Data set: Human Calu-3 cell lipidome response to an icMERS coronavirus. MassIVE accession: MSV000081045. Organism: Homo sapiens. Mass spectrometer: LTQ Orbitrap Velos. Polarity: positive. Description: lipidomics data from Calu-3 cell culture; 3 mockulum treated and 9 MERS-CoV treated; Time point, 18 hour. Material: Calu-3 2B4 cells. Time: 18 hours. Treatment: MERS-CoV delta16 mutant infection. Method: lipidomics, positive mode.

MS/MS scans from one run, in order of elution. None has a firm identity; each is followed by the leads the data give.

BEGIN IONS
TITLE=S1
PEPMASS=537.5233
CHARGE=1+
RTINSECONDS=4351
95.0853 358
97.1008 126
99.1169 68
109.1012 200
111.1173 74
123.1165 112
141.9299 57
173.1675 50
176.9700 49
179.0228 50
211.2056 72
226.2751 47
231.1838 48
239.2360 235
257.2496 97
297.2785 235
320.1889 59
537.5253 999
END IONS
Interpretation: Candidate ion formulas, none certain: C35H69O3+ (65% of fragment height). Top candidate: [M+H]+ of C35H68O3. If C35H69O3+: main product ions: 297.2785 C19H37O2+, 239.2360 C16H31O+, 211.2056 C14H27O+, 123.1165 C9H15+, 111.1173 C8H15+, 109.1012 C8H13+, 99.1169 C7H15+, 97.1008 C7H13+, 95.0853 C7H11+.

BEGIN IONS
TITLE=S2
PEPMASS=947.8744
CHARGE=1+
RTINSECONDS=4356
95.0853 324 C7H11+
97.1010 285 C7H13+
109.1011 227 C8H13+
121.1018 115 C9H13+
213.1642 105 C16H21+
227.1801 175 C17H23+
269.2275 226 C20H29+
283.2426 159 C21H31+
293.2272 236 C22H29+
311.2372 999 C22H31O+
311.2941 107 C20H39O2+
321.3154 115 C22H41O+
351.9261 101
527.4958 110
531.0165 95
591.5386 243
592.5388 245
620.5724 252
647.6022 245
648.6009 609
659.5950 115
660.6008 383
END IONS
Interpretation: Tentative composition C59H115N2O6+. This ion alone may not settle the call. Estimated probability 0.71.

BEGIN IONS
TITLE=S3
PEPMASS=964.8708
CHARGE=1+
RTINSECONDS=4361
109.1010 140 C8H13+
265.2529 176 C18H33O+
575.4989 136
603.5344 395 C39H71O4+
605.5468 139
625.5170 311 C41H69O4+
627.5317 137
631.5610 156
653.5412 205
657.5771 262
659.5964 712 C43H79O4+
660.6002 349
661.6191 136
679.5628 324
681.5807 999 C45H77O4+
682.5822 389
685.6144 145 C45H81O4+
687.6221 134
708.6011 140
709.6085 150
852.7393 216
908.8185 136
END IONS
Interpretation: Tentative composition C63H114NO5+. A better scan would help confirm this. Estimated probability 0.73.

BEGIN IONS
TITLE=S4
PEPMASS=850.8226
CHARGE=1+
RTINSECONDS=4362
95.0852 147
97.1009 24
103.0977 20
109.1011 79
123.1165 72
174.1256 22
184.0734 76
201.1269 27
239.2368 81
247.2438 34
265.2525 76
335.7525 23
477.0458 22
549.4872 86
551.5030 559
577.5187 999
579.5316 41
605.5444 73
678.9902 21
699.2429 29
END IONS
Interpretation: Tentative composition C54H108NO5+. A better scan would help confirm this. Some main peaks are unassigned, so the spectrum may be mixed.

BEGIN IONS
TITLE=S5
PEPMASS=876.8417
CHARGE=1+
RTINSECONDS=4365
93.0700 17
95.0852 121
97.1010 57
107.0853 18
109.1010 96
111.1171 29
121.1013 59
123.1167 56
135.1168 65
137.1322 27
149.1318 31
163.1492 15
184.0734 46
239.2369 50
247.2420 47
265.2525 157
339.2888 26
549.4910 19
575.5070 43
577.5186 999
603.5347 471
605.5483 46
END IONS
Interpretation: By mass alone: 135.1168 C10H15+, 123.1167 C9H15+, 121.1013 C9H13+, 109.1010 C8H13+, 97.1010 C7H13+, 95.0852 C7H11+.

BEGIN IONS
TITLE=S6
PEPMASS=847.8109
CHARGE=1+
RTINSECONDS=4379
95.0855 185 C7H11+
97.1010 566 C7H13+
103.0752 80 C5H11O2+
109.1014 129 C8H13+
111.1168 348 C8H15+
117.0914 59 C6H13O2+
121.1015 66 C9H13+
123.1166 67 C9H15+
125.1326 104 C9H17+
135.1177 57 C10H15+
149.1323 46 C11H17+
184.0736 224 C9H12O4+•
229.2167 265 C14H29O2+
239.2363 82 C16H31O+
257.2480 999 C16H33O2+
265.2519 66 C18H33O+
285.2791 938 C18H37O2+
563.5384 92 C37H71O3+
565.5573 47 C37H73O3+
577.5222 53
579.5382 92
591.5726 183 C39H75O3+
END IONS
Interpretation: Tentative composition C55H107O5+.

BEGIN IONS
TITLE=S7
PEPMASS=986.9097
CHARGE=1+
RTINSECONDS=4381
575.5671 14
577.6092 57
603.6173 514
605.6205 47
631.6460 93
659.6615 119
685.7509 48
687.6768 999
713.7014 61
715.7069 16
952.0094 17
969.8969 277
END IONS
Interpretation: The ion is C63H120NO6+. A better scan would help confirm this.

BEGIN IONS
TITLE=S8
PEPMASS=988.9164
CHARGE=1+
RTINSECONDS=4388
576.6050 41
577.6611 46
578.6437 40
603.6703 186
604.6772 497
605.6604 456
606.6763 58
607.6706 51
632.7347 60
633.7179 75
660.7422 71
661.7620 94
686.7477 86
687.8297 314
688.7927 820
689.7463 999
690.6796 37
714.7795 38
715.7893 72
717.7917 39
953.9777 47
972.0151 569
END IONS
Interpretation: Tentative composition C63H120NO6+. What was isolated is the M+2 isotope of that ion.

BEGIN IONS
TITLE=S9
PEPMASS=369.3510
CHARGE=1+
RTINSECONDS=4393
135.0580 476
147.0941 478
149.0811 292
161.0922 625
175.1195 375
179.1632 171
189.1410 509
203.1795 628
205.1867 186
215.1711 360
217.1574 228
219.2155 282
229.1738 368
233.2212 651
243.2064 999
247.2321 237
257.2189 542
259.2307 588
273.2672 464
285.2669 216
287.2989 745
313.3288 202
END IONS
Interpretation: Tentative composition C27H45+. A better scan would help confirm this. Some main peaks are unassigned, so the spectrum may be mixed.

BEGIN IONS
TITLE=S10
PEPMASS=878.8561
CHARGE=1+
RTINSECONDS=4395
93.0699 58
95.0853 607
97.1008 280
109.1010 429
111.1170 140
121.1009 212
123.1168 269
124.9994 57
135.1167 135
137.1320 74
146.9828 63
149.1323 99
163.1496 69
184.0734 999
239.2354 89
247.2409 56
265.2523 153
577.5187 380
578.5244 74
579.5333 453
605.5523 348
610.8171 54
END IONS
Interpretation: By mass alone: 149.1323 C11H17+, 137.1320 C10H17+, 135.1167 C10H15+, 123.1168 C9H15+, 121.1009 C9H13+, 111.1170 C8H15+, 109.1010 C8H13+, 97.1008 C7H13+, 95.0853 C7H11+, 93.0699 C7H9+.

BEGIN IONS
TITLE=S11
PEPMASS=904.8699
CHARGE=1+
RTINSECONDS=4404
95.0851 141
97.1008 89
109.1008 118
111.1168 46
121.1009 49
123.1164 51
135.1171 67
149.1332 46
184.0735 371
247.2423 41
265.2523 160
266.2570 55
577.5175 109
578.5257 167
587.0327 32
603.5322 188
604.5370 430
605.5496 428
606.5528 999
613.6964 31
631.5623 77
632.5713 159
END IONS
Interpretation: By mass alone: 135.1171 C10H15+, 123.1164 C9H15+, 109.1008 C8H13+, 97.1008 C7H13+, 95.0851 C7H11+.

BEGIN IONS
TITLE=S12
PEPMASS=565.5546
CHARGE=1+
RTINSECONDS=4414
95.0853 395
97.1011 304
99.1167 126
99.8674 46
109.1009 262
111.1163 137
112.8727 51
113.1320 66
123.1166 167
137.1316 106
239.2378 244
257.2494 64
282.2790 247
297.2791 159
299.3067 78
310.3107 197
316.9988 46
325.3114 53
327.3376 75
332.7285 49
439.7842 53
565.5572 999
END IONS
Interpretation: Candidate ion formulas, none certain: C37H73O3+ (59% of fragment height). Top candidate: [M+H]+ of C37H72O3. If C37H73O3+: fragment formulas: 325.3114 C21H41O2+, 297.2791 C19H37O2+, 239.2378 C16H31O+, 137.1316 C10H17+, 123.1166 C9H15+, 113.1320 C8H17+, 111.1163 C8H15+, 109.1009 C8H13+, 99.1167 C7H15+, 97.1011 C7H13+, 95.0853 C7H11+.

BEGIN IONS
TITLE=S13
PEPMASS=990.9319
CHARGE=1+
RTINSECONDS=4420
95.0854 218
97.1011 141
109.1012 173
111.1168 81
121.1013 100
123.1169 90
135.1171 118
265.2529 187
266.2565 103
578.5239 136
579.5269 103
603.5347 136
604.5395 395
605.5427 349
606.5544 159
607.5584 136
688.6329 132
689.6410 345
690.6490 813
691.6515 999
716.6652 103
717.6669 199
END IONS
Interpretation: Tentative composition C63H122NO6+. What was isolated is the M+2 isotope of that ion.

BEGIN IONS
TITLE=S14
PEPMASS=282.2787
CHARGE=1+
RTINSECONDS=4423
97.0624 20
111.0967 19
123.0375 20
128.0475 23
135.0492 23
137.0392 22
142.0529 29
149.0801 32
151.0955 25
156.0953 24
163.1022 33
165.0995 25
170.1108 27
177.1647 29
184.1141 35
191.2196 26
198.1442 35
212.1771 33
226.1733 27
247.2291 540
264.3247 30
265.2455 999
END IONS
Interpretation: Tentative composition C18H36NO+. Some main peaks are unassigned, so the spectrum may be mixed.

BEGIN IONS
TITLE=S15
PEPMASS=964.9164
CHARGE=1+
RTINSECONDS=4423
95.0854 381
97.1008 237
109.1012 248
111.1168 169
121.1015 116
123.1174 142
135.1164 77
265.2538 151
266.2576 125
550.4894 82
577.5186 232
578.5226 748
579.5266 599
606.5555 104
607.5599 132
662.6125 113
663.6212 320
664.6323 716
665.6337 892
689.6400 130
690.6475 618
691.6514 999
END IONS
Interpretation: Tentative composition C61H120NO6+. What was isolated is the M+2 isotope of that ion.

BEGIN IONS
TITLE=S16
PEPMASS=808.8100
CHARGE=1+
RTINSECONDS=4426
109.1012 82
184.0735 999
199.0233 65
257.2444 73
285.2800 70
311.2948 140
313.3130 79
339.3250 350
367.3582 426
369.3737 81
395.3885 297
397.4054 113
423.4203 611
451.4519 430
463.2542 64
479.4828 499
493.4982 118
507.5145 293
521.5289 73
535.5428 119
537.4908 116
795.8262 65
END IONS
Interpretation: By mass alone: 109.1012 C8H13+.

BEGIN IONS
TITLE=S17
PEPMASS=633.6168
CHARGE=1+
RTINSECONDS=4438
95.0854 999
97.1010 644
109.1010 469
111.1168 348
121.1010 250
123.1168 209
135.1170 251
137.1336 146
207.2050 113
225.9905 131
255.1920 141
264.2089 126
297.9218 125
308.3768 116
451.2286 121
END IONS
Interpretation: Candidate ion formulas, none certain: C42H81O3+ (66% of fragment height). Top candidate: [M+H]+ of C42H80O3. If C42H81O3+: main product ions: 135.1170 C10H15+, 123.1168 C9H15+, 121.1010 C9H13+, 111.1168 C8H15+, 109.1010 C8H13+, 97.1010 C7H13+, 95.0854 C7H11+.

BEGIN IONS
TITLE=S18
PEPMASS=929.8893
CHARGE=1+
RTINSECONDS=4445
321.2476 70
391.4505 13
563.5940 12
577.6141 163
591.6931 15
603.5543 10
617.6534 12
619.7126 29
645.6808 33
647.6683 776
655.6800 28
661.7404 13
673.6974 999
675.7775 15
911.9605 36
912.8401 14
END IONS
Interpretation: Tentative composition C61H117O5+. A better scan would help confirm this.

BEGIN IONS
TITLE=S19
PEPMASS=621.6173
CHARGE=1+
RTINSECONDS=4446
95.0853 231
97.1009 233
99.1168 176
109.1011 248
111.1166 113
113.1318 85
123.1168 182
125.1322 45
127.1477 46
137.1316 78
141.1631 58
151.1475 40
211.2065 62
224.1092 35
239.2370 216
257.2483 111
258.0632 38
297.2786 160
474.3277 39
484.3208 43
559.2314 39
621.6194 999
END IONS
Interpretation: Candidate ion formulas, none certain: C41H81O3+ (83% of fragment height). Top candidate: [M+H]+ of C41H80O3. If C41H81O3+: assigned ions: 297.2786 C19H37O2+, 257.2483 C16H33O2+, 239.2370 C16H31O+, 211.2065 C14H27O+, 151.1475 C11H19+, 141.1631 C10H21+, 137.1316 C10H17+, 127.1477 C9H19+, 125.1322 C9H17+, 123.1168 C9H15+, 113.1318 C8H17+, 111.1166 C8H15+, 109.1011 C8H13+, 99.1168 C7H15+, 97.1009 C7H13+, 95.0853 C7H11+.

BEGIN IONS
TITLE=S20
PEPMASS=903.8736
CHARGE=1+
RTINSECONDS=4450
94.9026 30
95.0852 82 C7H11+
97.1008 194 C7H13+
109.1010 79 C8H13+
111.1166 146 C8H15+
117.0903 40 C6H13O2+
121.1000 33
124.9569 28
125.1327 42 C9H17+
161.1116 29
184.0729 85
257.2478 999 C16H33O2+
259.0557 37
265.2516 68 C18H33O+
285.2782 139 C18H37O2+
339.6631 32
603.5348 92
604.5380 225
620.9363 32
629.5507 33
647.6312 58 C43H83O3+
875.2496 31
END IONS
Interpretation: Tentative composition C59H115O5+.

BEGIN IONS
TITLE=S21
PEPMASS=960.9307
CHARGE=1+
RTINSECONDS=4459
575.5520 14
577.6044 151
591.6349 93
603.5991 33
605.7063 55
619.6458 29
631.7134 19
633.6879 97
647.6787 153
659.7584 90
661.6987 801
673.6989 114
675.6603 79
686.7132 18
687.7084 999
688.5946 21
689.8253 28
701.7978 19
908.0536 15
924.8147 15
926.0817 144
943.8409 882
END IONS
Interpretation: Tentative composition C62H122NO5+. A better scan would help confirm this.

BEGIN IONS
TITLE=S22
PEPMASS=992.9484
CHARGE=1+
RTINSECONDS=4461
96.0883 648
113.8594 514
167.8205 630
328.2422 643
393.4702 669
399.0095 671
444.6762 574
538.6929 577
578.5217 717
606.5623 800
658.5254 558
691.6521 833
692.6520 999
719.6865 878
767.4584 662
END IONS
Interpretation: Tentative composition C63H124NO6+. What was isolated is the M+2 isotope of that ion.
